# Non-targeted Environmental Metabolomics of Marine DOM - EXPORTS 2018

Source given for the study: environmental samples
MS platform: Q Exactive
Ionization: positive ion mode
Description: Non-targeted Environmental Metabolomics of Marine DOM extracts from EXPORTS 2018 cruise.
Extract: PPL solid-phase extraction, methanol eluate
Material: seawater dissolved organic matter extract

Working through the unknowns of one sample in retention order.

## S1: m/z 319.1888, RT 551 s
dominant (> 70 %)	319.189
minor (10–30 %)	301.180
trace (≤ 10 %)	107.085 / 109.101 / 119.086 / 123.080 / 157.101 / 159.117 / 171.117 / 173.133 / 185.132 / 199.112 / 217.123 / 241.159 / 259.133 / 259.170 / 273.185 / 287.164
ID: C17H28NaO4+; most likely C17H28O4 as [M+Na]+. No structure assigned. Another ion of the same compound would help confirm this. Confidence 0.83.
Assigned peaks: 107.085 = C8H11+; 109.101 = C8H13+; 119.086 = C9H11+; 157.101 = C12H13+; 159.117 = C12H15+; 171.117 = C13H15+; 173.133 = C13H17+; 185.132 = C14H17+; 199.112 = C14H15O+; 217.123 = C14H17O2+; 241.159 = C17H21O+ loss of H7NaO3; 259.170 = C17H23O2+ loss of H5NaO2; 319.189 = precursor

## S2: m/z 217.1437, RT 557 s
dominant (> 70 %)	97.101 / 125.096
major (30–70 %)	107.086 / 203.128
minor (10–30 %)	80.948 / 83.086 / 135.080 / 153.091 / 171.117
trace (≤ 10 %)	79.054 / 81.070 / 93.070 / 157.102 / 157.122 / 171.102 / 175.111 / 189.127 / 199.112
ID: Likely Dimethyl azelate, COC(=O)CCCCCCCC(=O)OC (C11H20O4, [M+H]+). Likely class: Fatty Acyls. Confidence 0.70.
Chance of each structure for C11H20O4 [M+H]+: Dimethyl azelate, COC(=O)CCCCCCCC(=O)OC: 70%; 10-Methoxy-10-oxodecanoic acid, COC(=O)CCCCCCCCC(=O)O: 4%; something else: 26%
Assigned peaks: 79.054 = C6H7+; 81.070 = C6H9+; 83.086 = C6H11+; 93.070 = C7H9+; 97.101 = C7H13+; 107.086 = C8H11+; 125.096 = C8H13O+ loss of C3H8O3; 135.080 = C9H11O+ loss of C2H10O3; 153.091 = C9H13O2+ loss of C2H8O2; 157.122 = C9H17O2+ loss of C2H4O2; 171.102 = C9H15O3+ loss of C2H6O; 203.128 = C10H19O4+ loss of CH2

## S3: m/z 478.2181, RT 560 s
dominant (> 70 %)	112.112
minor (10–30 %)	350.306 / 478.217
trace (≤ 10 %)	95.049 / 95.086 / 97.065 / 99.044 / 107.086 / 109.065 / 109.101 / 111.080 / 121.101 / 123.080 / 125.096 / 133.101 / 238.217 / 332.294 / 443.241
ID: By mass alone: 112.112 C7H14N+, 107.086 C8H11+, 99.044 C5H7O2+, 97.065 C6H9O+, 95.086 C7H11+. Formula candidates: C23H32N3O8+ (80% of fragment height).

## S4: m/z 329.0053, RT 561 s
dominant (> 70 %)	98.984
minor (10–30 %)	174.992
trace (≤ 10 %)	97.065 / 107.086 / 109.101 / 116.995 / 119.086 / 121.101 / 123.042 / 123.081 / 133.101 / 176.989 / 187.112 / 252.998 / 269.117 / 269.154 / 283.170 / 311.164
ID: Best ion formula, uncertain: C9H19Cl3O4P+. The selected precursor is its M+2 isotope peak. Confidence 0.74.

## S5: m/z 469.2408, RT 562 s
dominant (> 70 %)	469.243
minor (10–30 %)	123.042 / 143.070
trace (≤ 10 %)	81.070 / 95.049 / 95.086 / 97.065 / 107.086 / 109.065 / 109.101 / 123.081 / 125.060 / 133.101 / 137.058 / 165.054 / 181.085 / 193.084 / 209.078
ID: C22H38NaO9+; most likely C22H38O9 as [M+Na]+. No structure assigned. Another ion of the same compound would help confirm this. Confidence 0.84.
Assigned peaks: 81.070 = C6H9+; 95.049 = C6H7O+; 95.086 = C7H11+; 97.065 = C6H9O+; 107.086 = C8H11+; 109.065 = C7H9O+; 109.101 = C8H13+; 123.042 = C5H8NaO2+; 125.060 = C7H9O2+; 133.101 = C10H13+; 137.058 = C6H10NaO2+; 143.070 = C7H11O3+; 165.054 = C9H9O3+; 193.084 = C9H14NaO3+; 209.078 = C9H14NaO4+; 469.243 = precursor

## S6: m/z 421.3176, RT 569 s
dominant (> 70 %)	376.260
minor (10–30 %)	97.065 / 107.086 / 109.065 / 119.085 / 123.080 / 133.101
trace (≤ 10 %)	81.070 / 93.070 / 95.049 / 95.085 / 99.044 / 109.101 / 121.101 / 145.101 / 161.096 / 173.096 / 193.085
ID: Precursor loses C2H7N to 376.260. Formula candidates: C23H41N4O3+ (96% of fragment height). The first would be C23H40N4O3 as [M+H]+. If C23H41N4O3+: assigned ions: 376.260 C21H34N3O3+, 173.096 C12H13O+, 161.096 C11H13O+, 145.101 C11H13+, 133.101 C10H13+, 121.101 C9H13+, 119.085 C9H11+, 109.101 C8H13+, 109.065 C7H9O+, 107.086 C8H11+, 99.044 C5H7O2+, 97.065 C6H9O+, 95.085 C7H11+, 95.049 C6H7O+, 93.070 C7H9+, 81.070 C6H9+.

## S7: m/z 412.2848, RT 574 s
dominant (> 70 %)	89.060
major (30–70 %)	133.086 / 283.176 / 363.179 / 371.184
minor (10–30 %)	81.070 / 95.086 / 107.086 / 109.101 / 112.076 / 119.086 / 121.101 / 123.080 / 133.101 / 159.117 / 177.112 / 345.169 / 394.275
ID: Best ion formula, uncertain: C26H38NO3+. Confidence 0.82.
Assigned peaks: 81.070 = C6H9+; 95.086 = C7H11+; 107.086 = C8H11+; 109.101 = C8H13+; 112.076 = C6H10NO+; 119.086 = C9H11+; 121.101 = C9H13+; 133.101 = C10H13+; 159.117 = C12H15+; 394.275 = C26H36NO2+ loss of H2O

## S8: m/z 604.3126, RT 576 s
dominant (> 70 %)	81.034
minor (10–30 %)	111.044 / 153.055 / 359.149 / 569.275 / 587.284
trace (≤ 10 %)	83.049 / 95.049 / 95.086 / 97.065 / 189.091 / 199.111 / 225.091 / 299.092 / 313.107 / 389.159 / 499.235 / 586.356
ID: C32H46NO10+; most likely C32H42O10 as [M+NH4]+. No structure assigned. Confidence 0.88.
Assigned peaks: 81.034 = C5H5O+; 83.049 = C5H7O+; 95.049 = C6H7O+; 95.086 = C7H11+; 97.065 = C6H9O+; 111.044 = C6H7O2+; 153.055 = C8H9O3+; 189.091 = C12H13O2+; 199.111 = C14H15O+; 299.092 = C17H15O5+; 313.107 = C18H17O5+; 359.149 = C20H23O6+; 389.159 = C21H25O7+; 569.275 = C32H41O9+ loss of H2O + NH3; 587.284 = C32H43O10+ loss of NH3

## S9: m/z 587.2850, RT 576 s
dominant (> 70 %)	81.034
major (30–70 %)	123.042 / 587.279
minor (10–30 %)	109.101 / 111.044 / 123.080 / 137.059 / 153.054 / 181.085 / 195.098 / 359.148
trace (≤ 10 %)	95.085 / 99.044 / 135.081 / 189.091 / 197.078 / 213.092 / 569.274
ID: By mass alone: 153.054 C8H9O3+, 135.081 C9H11O+, 111.044 C6H7O2+, 109.101 C8H13+, 99.044 C5H7O2+, 95.085 C7H11+, 81.034 C5H5O+.

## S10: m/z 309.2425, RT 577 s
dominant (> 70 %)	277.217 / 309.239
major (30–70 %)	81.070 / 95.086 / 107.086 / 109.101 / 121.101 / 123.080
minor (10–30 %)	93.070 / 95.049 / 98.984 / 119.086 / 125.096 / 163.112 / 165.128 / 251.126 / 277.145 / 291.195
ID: Precursor loses CH4O to 277.217. Formula candidates: C19H33O3+ (82% of fragment height). If C19H33O3+: fragments: 277.217 C18H29O2+, 165.128 C11H17O+, 163.112 C11H15O+, 125.096 C8H13O+, 121.101 C9H13+, 119.086 C9H11+, 109.101 C8H13+, 107.086 C8H11+, 95.086 C7H11+, 95.049 C6H7O+, 93.070 C7H9+, 81.070 C6H9+. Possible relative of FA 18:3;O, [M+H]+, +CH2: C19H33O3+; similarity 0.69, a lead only.

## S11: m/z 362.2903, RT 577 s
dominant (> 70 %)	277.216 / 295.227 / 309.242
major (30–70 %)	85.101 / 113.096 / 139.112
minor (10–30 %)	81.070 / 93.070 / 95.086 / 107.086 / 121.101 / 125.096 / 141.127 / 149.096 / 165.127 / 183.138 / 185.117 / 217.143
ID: A weak lead: FA 18:1;O3 methyl ester, C19H36O5, [M+NH4]+. Confidence 0.56.
Assigned peaks: 81.070 = C6H9+; 85.101 = C6H13+; 93.070 = C7H9+; 95.086 = C7H11+; 107.086 = C8H11+; 113.096 = C7H13O+; 121.101 = C9H13+; 125.096 = C8H13O+; 139.112 = C9H15O+; 141.127 = C9H17O+; 149.096 = C10H13O+; 165.127 = C11H17O+; 183.138 = C11H19O2+; 185.117 = C10H17O3+; 217.143 = C11H21O4+; 277.216 = C18H29O2+ loss of CH11NO3; 295.227 = C18H31O3+ loss of CH9NO2; 309.242 = C19H33O3+ loss of 2 H2O + NH3

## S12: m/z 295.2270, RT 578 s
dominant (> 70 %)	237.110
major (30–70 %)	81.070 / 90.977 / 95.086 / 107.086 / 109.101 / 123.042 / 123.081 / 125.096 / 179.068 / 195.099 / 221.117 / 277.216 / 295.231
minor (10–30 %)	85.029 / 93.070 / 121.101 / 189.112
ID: Precursor loses H2O to 277.216. By mass alone: 125.096 C8H13O+, 121.101 C9H13+, 109.101 C8H13+, 107.086 C8H11+, 95.086 C7H11+, 93.070 C7H9+, 85.029 C4H5O2+, 81.070 C6H9+.

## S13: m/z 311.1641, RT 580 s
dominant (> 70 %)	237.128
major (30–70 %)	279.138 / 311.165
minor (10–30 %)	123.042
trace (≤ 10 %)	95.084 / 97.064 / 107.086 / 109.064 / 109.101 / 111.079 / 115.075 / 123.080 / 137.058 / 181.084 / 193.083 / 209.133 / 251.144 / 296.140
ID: Best ion formula, uncertain: C20H23O3+. Confidence 0.83.
Assigned peaks: 107.086 = C8H11+; 109.101 = C8H13+; 115.075 = C6H11O2+; 209.133 = C16H17+; 237.128 = C17H17O+ loss of C3H6O2; 279.138 = C19H19O2+ loss of CH4O; 311.165 = precursor

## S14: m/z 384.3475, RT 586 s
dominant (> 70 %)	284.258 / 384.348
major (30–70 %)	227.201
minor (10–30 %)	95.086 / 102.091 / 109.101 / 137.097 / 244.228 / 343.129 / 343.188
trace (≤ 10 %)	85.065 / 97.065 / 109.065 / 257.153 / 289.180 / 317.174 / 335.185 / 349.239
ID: Best ion formula, uncertain: C23H46NO3+. Confidence 0.75.
Assigned peaks: 85.065 = C5H9O+; 95.086 = C7H11+; 97.065 = C6H9O+; 102.091 = C5H12NO+; 109.065 = C7H9O+; 109.101 = C8H13+; 137.097 = C9H13O+; 227.201 = C14H27O2+; 244.228 = C14H30NO2+; 284.258 = C17H34NO2+; 384.348 = precursor

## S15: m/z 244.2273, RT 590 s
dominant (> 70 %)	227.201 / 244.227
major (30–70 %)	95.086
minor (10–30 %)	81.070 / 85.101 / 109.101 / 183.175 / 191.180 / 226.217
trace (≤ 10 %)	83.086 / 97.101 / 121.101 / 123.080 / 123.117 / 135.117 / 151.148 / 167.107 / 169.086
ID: [M+H]+ of C14H29NO2; a weak lead is N-lauroylethanolamine, CCCCCCCCCCCC(=O)NCCO or something close to it. Likely class: Organonitrogen compounds. Confidence 0.50.
Chance of each structure for C14H29NO2 [M+H]+: N-lauroylethanolamine, CCCCCCCCCCCC(=O)NCCO: 50%; N-(3-hydroxypropyl)undecanamide, CCCCCCCCCCC(=O)NCCCO: 11%; 2-aminoethyl dodecanoate, CCCCCCCCCCCC(=O)OCCN: 5%; something else: 34%
Assigned peaks: 81.070 = C6H9+; 83.086 = C6H11+; 85.101 = C6H13+; 95.086 = C7H11+; 97.101 = C7H13+; 109.101 = C8H13+; 121.101 = C9H13+; 123.117 = C9H15+; 151.148 = C11H19+ loss of C3H11NO2; 183.175 = C12H23O+ loss of C2H7NO; 191.180 = C14H23+ loss of 2 H2O + NH3; 226.217 = C14H28NO+ loss of H2O; 227.201 = C14H27O2+ loss of NH3; 244.227 = precursor

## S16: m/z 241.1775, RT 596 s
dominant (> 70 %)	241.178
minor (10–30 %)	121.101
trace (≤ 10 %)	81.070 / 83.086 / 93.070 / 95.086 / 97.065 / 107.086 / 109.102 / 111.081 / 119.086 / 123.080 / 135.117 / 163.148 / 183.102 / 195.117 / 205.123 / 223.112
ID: C12H26NaO3+; most likely C12H26O3 as [M+Na]+. No structure assigned. Another ion of the same compound would help confirm this. Confidence 0.86.
Assigned peaks: 81.070 = C6H9+; 83.086 = C6H11+; 93.070 = C7H9+; 95.086 = C7H11+; 97.065 = C6H9O+; 107.086 = C8H11+; 109.102 = C8H13+; 111.081 = C7H11O+; 121.101 = C9H13+; 135.117 = C10H15+; 163.148 = C12H19+ loss of H7NaO3; 241.178 = precursor

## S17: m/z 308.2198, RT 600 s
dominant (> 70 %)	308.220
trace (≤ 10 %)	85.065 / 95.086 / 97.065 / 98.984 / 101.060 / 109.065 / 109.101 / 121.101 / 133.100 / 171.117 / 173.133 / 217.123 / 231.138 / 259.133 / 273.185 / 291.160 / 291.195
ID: By mass alone: 109.101 C8H13+, 101.060 C5H9O2+, 97.065 C6H9O+, 95.086 C7H11+, 85.065 C5H9O+.

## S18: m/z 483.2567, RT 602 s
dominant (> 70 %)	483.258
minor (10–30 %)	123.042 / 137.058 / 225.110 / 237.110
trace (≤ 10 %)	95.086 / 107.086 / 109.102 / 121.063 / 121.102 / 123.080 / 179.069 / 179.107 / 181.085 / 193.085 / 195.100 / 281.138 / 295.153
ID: C23H40NaO9+; most likely C23H40O9 as [M+Na]+. No structure assigned. A better scan would help confirm this. Confidence 0.88.
Assigned peaks: 95.086 = C7H11+; 107.086 = C8H11+; 109.102 = C8H13+; 121.063 = C6H10NaO+; 121.102 = C9H13+; 123.042 = C5H8NaO2+; 137.058 = C6H10NaO2+; 179.107 = C11H15O2+; 181.085 = C8H14NaO3+; 193.085 = C11H13O3+; 225.110 = C10H18NaO4+; 237.110 = C11H18NaO4+; 281.138 = C15H21O5+; 295.153 = C16H23O5+; 483.258 = precursor

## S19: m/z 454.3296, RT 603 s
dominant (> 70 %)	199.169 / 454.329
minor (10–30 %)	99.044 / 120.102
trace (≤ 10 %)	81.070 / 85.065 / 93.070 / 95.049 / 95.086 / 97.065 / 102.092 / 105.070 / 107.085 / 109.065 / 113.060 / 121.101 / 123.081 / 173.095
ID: Formula candidates: C22H49NO6P+ (92% of fragment height). The first would be C22H48NO6P as [M+H]+. If C22H49NO6P+: fragment formulas: 199.169 C12H23O2+, 173.095 C12H13O+, 121.101 C9H13+, 120.102 C5H14NO2+, 113.060 C6H9O2+, 109.065 C7H9O+, 107.085 C8H11+, 105.070 C8H9+, 102.092 C5H12NO+, 99.044 C5H7O2+, 97.065 C6H9O+, 95.086 C7H11+, 95.049 C6H7O+, 93.070 C7H9+, 85.065 C5H9O+, 81.070 C6H9+.

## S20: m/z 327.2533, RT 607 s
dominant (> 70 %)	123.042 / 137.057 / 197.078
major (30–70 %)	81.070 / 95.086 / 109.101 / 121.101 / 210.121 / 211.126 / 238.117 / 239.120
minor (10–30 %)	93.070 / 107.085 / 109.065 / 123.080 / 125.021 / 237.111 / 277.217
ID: C19H35O4+; most likely C19H34O4 as [M+H]+. No structure assigned.

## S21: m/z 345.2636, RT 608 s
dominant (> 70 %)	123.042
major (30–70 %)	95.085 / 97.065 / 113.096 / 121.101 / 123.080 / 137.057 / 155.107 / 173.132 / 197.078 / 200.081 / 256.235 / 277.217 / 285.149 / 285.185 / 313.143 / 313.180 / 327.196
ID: Best ion formula, uncertain: C19H37O5+. Confidence 0.78.
Assigned peaks: 95.085 = C7H11+; 97.065 = C6H9O+; 113.096 = C7H13O+; 121.101 = C9H13+; 155.107 = C9H15O2+; 173.132 = C13H17+; 277.217 = C18H29O2+ loss of CH8O3

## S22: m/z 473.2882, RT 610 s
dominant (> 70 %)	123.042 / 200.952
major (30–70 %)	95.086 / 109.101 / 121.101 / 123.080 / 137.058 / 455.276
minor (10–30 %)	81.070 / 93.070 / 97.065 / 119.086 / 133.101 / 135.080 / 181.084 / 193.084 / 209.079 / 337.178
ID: By mass alone: 135.080 C9H11O+, 133.101 C10H13+, 121.101 C9H13+, 119.086 C9H11+, 109.101 C8H13+, 97.065 C6H9O+, 95.086 C7H11+, 93.070 C7H9+, 81.070 C6H9+.

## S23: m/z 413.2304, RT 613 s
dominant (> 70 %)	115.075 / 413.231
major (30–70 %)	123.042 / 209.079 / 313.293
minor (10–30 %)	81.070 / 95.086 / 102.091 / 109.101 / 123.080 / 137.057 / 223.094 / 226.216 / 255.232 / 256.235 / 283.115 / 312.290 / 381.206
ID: Best ion formula, uncertain: C23H34NaO5+. Confidence 0.56.
Assigned peaks: 81.070 = C6H9+; 95.086 = C7H11+; 109.101 = C8H13+; 115.075 = C6H11O2+; 123.042 = C5H8NaO2+; 137.057 = C6H10NaO2+; 209.079 = C9H14NaO4+; 223.094 = C10H16NaO4+; 255.232 = C16H31O2+; 413.231 = precursor

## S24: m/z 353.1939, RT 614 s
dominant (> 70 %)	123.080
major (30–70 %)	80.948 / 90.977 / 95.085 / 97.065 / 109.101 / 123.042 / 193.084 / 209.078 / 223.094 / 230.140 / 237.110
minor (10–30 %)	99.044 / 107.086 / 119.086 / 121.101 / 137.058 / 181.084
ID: Best ion formula, uncertain: C17H30NaO6+. Confidence 0.64.
Assigned peaks: 95.085 = C7H11+; 97.065 = C6H9O+; 99.044 = C5H7O2+; 107.086 = C8H11+; 109.101 = C8H13+; 119.086 = C9H11+; 121.101 = C9H13+; 123.042 = C5H8NaO2+; 137.058 = C6H10NaO2+; 181.084 = C8H14NaO3+; 193.084 = C9H14NaO3+; 209.078 = C9H14NaO4+; 223.094 = C10H16NaO4+; 237.110 = C11H18NaO4+

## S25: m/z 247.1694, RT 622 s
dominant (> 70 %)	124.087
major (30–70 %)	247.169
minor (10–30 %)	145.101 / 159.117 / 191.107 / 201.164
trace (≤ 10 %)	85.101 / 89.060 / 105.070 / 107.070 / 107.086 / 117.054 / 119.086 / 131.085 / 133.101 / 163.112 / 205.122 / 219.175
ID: Composition C16H23O2+; not identified further.
